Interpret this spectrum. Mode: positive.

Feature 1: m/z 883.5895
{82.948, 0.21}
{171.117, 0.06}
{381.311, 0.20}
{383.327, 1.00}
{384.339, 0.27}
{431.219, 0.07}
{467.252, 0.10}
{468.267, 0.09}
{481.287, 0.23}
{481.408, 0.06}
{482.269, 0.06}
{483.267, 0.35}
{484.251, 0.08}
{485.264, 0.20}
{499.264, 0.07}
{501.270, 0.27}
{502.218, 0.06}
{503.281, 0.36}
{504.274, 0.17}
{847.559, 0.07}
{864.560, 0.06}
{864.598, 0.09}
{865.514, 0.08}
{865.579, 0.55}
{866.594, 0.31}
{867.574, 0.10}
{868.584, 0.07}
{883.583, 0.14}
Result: Precursor loses H2O to 865.579. Small ions: 171.117 C13H15+. RT = 9.1 min

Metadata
Species: Mus musculus
Mass spectrometer: maXis
Method: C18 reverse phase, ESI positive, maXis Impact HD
Extract: methanol-water (7:3)
Background: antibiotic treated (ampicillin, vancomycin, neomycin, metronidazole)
Health: healthy
Data set: Antibiotic Mice All Tissue
Keywords: Antibiotics, Bile Acids, Mice tissue
Repository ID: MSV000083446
